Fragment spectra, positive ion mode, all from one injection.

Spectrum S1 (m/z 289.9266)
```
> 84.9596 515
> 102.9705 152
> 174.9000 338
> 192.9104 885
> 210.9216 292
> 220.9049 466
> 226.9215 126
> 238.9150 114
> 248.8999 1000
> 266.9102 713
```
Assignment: Likely inorganic or metal-containing ion. Estimated probability 0.80. Retention 563 s.

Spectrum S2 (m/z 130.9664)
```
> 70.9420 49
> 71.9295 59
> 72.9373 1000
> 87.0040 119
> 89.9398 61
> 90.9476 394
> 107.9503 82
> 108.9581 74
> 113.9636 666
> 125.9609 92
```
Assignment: Likely inorganic or metal-containing ion. Estimated probability 0.80. Retention 574 s.

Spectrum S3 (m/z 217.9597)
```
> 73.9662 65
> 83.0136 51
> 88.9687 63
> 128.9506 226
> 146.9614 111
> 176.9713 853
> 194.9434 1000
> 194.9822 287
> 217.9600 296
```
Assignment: Likely inorganic or metal-containing ion. Estimated probability 0.80. Retention 579 s.

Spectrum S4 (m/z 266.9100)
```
> 84.9596 842
> 174.8999 309 = C2HBrNaO3+ loss of C2H4O4
> 192.9106 1000 = C2H3BrNaO4+ loss of C2H2O3
> 210.9211 281 = C2H5BrNaO5+ loss of C2O2
> 220.9051 434 = C3H3BrNaO5+ loss of CH2O2
> 237.9095 78
> 238.9161 139 = C3H5BrNaO6+ loss of CO
> 244.8852 114
> 248.9008 730 = C4H3BrNaO6+ loss of H2O
> 266.9096 456 = precursor
```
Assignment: Ion formula probably C4H5BrNaO7+. Estimated probability 0.51. Retention 581 s.

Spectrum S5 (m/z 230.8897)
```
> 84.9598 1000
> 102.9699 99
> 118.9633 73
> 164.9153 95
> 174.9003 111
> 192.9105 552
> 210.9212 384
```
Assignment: Likely inorganic or metal-containing ion. Estimated probability 0.80. Retention 582 s.

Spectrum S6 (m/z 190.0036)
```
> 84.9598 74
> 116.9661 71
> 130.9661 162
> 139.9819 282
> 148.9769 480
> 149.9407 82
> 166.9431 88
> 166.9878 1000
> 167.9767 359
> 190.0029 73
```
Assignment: Likely inorganic or metal-containing ion. Estimated probability 0.80. Retention 586 s.

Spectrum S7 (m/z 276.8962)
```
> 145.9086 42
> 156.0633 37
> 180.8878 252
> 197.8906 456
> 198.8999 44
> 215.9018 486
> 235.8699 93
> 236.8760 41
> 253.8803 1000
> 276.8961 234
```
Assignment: Likely inorganic or metal-containing ion. Estimated probability 0.80. Retention 589 s.

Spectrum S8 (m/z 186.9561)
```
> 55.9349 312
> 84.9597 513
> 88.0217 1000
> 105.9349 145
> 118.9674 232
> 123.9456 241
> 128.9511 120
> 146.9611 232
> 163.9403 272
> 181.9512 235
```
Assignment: Likely inorganic or metal-containing ion. Estimated probability 0.80. Retention 600 s.

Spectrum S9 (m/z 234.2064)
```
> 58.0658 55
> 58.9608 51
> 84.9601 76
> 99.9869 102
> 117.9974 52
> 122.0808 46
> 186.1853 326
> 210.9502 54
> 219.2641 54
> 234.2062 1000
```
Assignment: No confident match or formula. Retention 610 s.

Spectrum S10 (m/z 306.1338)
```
> 69.0703 51 = C5H9+
> 72.0407 48
> 83.0856 400 = C6H11+
> 90.9766 93
> 97.1013 67 = C7H13+
> 167.9935 1000 = C7H6NS2+
> 168.9968 59
> 229.2917 55
> 260.8783 85
> 306.1335 289 = precursor
```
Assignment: Ion formula probably C17H24NS2+. Estimated probability 0.51. Retention 618 s.

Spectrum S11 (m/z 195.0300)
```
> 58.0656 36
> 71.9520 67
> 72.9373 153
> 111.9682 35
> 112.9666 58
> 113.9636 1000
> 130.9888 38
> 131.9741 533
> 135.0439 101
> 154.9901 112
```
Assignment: Likely inorganic or metal-containing ion. Estimated probability 0.80. Retention 618 s.

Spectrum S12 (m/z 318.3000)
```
> 88.0754 57 = C4H10NO+
> 102.0913 35 = C5H12NO+
> 235.8681 32
> 254.8435 74
> 256.2625 413 = C16H34NO+ loss of C2H6O2
> 257.0558 33
> 257.2668 35
> 272.8544 234
> 309.9885 32
> 318.3003 1000 = precursor
```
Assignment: Likely formula C18H39NO3 ([M+H]+, ion C18H40NO3+). Likely class: Organonitrogen compounds. Estimated probability 0.81. Retention 619 s.

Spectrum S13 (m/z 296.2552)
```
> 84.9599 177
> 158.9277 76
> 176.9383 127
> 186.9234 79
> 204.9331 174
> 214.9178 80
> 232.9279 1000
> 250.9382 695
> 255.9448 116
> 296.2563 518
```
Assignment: Likely inorganic or metal-containing ion. Estimated probability 0.80. Retention 619 s.

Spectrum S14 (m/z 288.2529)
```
> 57.0703 78 = C4H9+
> 70.0654 50 = C4H8N+
> 71.0858 41 = C5H11+
> 73.0287 205 = C3H5O2+
> 88.0758 85 = C4H10NO+
> 90.9765 149
> 102.0549 196 = C4H8NO2+
> 106.0862 71 = C4H12NO2+
> 116.0705 647 = C5H10NO2+
> 288.2530 1000 = precursor
```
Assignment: Likely 2-(dodecylamino)-3-hydroxybutanoic acid, CCCCCCCCCCCCNC(C(=O)O)C(C)O or a close isomer (C16H33NO3, [M+H]+). Estimated probability 0.77. Retention 621 s.
Possible structures for C16H33NO3 [M+H]+ (probability): 2-(dodecylamino)-3-hydroxybutanoic acid, CCCCCCCCCCCCNC(C(=O)O)C(C)O, p=17%; 3-[2-hydroxydodecyl(methyl)amino]propanoic acid, CCCCCCCCCCC(O)CN(C)CCC(=O)O, p=6%; not listed, p=77%

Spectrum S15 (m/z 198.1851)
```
> 57.0703 25
> 74.0966 38
> 74.9377 74
> 91.0541 173 = C7H7+
> 102.0912 118 = C5H12NO+ loss of C7H12
> 115.9639 781
> 133.9745 313
> 156.9905 79
> 158.1538 1000 = C9H20NO+ loss of C3H4
> 198.1849 106 = precursor
```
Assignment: Ion formula probably C12H24NO+. The call may need more than this one scan. Estimated probability 0.71. Retention 626 s.

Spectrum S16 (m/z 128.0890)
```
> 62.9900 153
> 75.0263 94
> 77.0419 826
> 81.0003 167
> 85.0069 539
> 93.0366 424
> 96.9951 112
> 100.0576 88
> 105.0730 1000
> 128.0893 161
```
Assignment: No confident match or formula. Retention 627 s.

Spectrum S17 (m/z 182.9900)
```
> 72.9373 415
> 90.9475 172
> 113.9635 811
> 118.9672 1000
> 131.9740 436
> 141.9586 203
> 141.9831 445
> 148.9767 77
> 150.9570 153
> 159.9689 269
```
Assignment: Likely inorganic or metal-containing ion. Estimated probability 0.80. Retention 630 s.

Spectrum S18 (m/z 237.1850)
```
> 107.0853 448 = C8H11+
> 109.1010 556 = C8H13+
> 121.1010 630 = C9H13+
> 137.0961 613 = C9H13O+
> 172.9770 644
> 177.1634 432 = C13H21+ loss of C2H4O2
> 190.9876 598
> 191.1429 380 = C13H19O+ loss of C2H6O
> 219.1743 605 = C15H23O+ loss of H2O
> 237.1837 1000 = precursor
```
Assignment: The ion is C15H25O2+. Likely class: Prenol lipids. Estimated probability 1.00. Retention 630 s.

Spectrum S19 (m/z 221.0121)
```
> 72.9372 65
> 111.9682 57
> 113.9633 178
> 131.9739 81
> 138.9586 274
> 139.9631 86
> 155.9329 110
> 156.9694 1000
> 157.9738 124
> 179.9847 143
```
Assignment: Likely inorganic or metal-containing ion. Estimated probability 0.80. Retention 632 s.

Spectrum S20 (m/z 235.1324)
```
> 57.0704 273 = C4H9+
> 93.0699 58 = C7H9+
> 95.0490 43 = C6H7O+
> 95.0856 51 = C7H11+
> 161.0596 75 = C10H9O2+ loss of C4H10O
> 167.0702 193 = C9H11O3+ loss of C5H8
> 179.0697 189 = C10H11O3+ loss of C4H8
> 193.1079 42
> 217.1234 47 = C14H17O2+ loss of H2O
> 235.1332 1000 = precursor
```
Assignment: The ion is C14H19O3+. This scan alone may not settle the call. Estimated probability 0.96. Retention 633 s.

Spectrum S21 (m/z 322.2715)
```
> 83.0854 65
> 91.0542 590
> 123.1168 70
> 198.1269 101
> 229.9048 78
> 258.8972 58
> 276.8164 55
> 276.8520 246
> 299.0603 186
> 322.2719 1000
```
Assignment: No confident match or formula. Retention 640 s.

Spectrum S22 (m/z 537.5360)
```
> 64.9030 12
> 90.8876 17
> 281.2943 327 = C18H37N2+
> 282.2781 1000 = C18H36NO+
> 283.2823 105
> 299.3051 208 = C18H39N2O+
> 496.7450 16
```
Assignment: Tentatively N-[2-(hexadecanoylamino)ethyl]hexadecanamide, CCCCCCCCCCCCCCCC(=O)NCCNC(=O)CCCCCCCCCCCCCCC or a related isomer (C34H68N2O2, [M+H]+). Likely class: Fatty Acyls. Estimated probability 0.51. Retention 643 s.
Possible structures for C34H68N2O2 [M+H]+ (probability): N-[2-(hexadecanoylamino)ethyl]hexadecanamide, CCCCCCCCCCCCCCCC(=O)NCCNC(=O)CCCCCCCCCCCCCCC, p=40%; not listed, p=60%

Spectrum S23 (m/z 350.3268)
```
> 57.0703 438 = C4H9+
> 71.0856 554 = C5H11+
> 73.0286 71 = C3H5O2+
> 85.1012 257 = C6H13+
> 89.0596 1000
> 101.0600 92 = C5H9O2+
> 109.1014 152 = C8H13+
> 133.0855 233
> 151.0964 941 = C6H15O4+
> 232.1601 59
```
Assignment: Tentatively 2-[2-(2-tridecoxyethoxy)ethoxy]ethanol, CCCCCCCCCCCCCOCCOCCOCCO or a related isomer (C19H40O4, [M+NH4]+). Likely class: Organooxygen compounds. Estimated probability 0.52. Retention 648 s.
Possible structures for C19H40O4 [M+NH4]+ (probability): 2-[2-(2-tridecoxyethoxy)ethoxy]ethanol, CCCCCCCCCCCCCOCCOCCOCCO, p=35%; 2-[2-[2-(11-methyldodecoxy)ethoxy]ethoxy]ethanol, CC(C)CCCCCCCCCCOCCOCCOCCO, p=7%; not listed, p=58%

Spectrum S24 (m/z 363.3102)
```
> 57.0703 383 = C4H9+
> 71.0858 369 = C5H11+
> 73.0286 74 = C3H5O2+
> 85.1012 114 = C6H13+
> 89.0597 1000
> 104.0130 69
> 109.1019 71 = C8H13+
> 133.0860 325
> 195.1239 109
> 273.0582 72
```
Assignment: Tentatively 3,6,9,12-Tetraoxatetracosan-1-ol, CCCCCCCCCCCCOCCOCCOCCOCCO or a related isomer (C20H42O5, [M+H]+). Likely class: Organooxygen compounds. Estimated probability 0.54. Retention 649 s.
Possible structures for C20H42O5 [M+H]+ (probability): 3,6,9,12-Tetraoxatetracosan-1-ol, CCCCCCCCCCCCOCCOCCOCCOCCO, p=54%; not listed, p=46%

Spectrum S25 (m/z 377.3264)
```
> 57.0703 1000 = C4H9+
> 71.0857 266 = C5H11+
> 85.1012 170 = C6H13+
> 89.0597 673
> 100.0754 112
> 107.0703 44 = C4H11O3+
> 133.0858 226
> 156.1383 513
> 195.1231 223 = C8H19O5+
> 255.2323 51
```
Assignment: Tentatively 2-[2-[2-(2-tridecoxyethoxy)ethoxy]ethoxy]ethanol, CCCCCCCCCCCCCOCCOCCOCCOCCO or a related isomer (C21H44O5, [M+H]+). Likely class: Organooxygen compounds. Estimated probability 0.52. Retention 649 s.
Possible structures for C21H44O5 [M+H]+ (probability): 2-[2-[2-(2-tridecoxyethoxy)ethoxy]ethoxy]ethanol, CCCCCCCCCCCCCOCCOCCOCCOCCO, p=34%; not listed, p=66%

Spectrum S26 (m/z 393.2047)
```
> 57.0703 533 = C4H9+
> 59.9906 185 = CH2NS+
> 89.0597 50
> 116.0527 944 = C5H10NS+
> 172.1153 1000 = C9H18NS+
> 173.1191 35
> 204.0877 223 = C9H18NS2+
> 233.9000 46
> 329.1768 267
> 347.1890 125
```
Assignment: Likely formula C18H36N2OS3 ([M+H]+, ion C18H37N2OS3+). Estimated probability 0.87. Retention 654 s.
Possible structures for C18H36N2OS3 [M+H]+ (probability): CCCCN(CCCC)C(=O)SSC(=S)N(CCCC)CCCC (in silico), p=16%; CCCCN(CCCC)C(=S)S(=O)C(=S)N(CCCC)CCCC (in silico), p=3%; not listed, p=81%

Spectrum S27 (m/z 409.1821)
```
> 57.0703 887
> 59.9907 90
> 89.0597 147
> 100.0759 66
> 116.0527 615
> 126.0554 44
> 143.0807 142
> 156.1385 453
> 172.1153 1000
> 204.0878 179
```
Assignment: Unknown. Retention 657 s.

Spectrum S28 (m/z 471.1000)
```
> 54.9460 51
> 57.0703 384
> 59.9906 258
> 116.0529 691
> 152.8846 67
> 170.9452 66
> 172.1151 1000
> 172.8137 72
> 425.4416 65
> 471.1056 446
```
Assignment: Likely aluminium adduct ion: AlC17H25O12Na+. Estimated probability 0.61. Retention 658 s.

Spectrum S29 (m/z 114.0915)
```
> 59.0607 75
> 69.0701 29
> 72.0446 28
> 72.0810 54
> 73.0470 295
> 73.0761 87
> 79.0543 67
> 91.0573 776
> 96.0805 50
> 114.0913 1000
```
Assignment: Ion formula probably C6H12NO+. Retention 663 s.

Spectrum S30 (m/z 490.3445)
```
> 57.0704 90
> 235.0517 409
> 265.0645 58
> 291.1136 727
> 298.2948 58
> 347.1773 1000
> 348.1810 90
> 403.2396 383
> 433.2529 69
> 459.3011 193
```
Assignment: Losses from the precursor: CH5N to 459.3011. Tentative formulas, best first: C29H49NO3P+ (score 0.15, explains 72%). Retention 665 s.

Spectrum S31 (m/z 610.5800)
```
> 64.9776 49
> 91.1112 52
> 112.9484 49
> 255.2323 112 = C16H31O2+
> 283.2625 1000 = C18H35O2+
> 287.7267 57
> 311.2937 93 = C20H39O2+
> 409.0529 62
> 424.0883 54
> 527.7639 56
```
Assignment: Ion formula probably C38H76NO4+. Estimated probability 0.82. Retention 673 s.
Possible structures for C38H76NO4 [M]+ (probability): bis(2-hexadecanoyloxyethyl)-dimethylazanium, CCCCCCCCCCCCCCCC(=O)OCC[N+](C)(C)CCOC(=O)CCCCCCCCCCCCCCC, p=36%; not listed, p=64%

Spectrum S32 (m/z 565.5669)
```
> 281.2947 262 = C18H37N2+
> 282.2784 1000 = C18H36NO+
> 283.2822 97
> 299.3051 221 = C18H39N2O+
> 309.3256 295 = C20H41N2+
> 310.3091 961 = C20H40NO+
> 311.3135 107
> 327.3367 225 = C20H43N2O+
> 328.3407 28
> 565.5623 59 = precursor
```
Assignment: Tentatively N-[2-(hexadecanoylamino)ethyl]octadecanamide, CCCCCCCCCCCCCCCCCC(=O)NCCNC(=O)CCCCCCCCCCCCCCC or a related isomer (C36H72N2O2, [M+H]+). Likely class: Fatty Acyls. Estimated probability 0.52. Retention 693 s.
Possible structures for C36H72N2O2 [M+H]+ (probability): N-[2-(hexadecanoylamino)ethyl]octadecanamide, CCCCCCCCCCCCCCCCCC(=O)NCCNC(=O)CCCCCCCCCCCCCCC, p=43%; not listed, p=57%

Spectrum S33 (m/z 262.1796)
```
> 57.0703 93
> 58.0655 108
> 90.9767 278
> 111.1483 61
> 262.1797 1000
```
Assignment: Ion formula probably C16H24NO2+. This scan alone may not settle the call. Retention 699 s.

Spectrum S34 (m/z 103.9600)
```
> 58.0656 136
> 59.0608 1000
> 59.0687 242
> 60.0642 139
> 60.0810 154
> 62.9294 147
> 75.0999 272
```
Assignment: Not annotated. Retention 760 s.

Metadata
MS platform: Q Exactive
Method: C18 RP-UHPLC positive, Q Exactive
Run type: blank
Data set: cheese cultures - Jan 2018
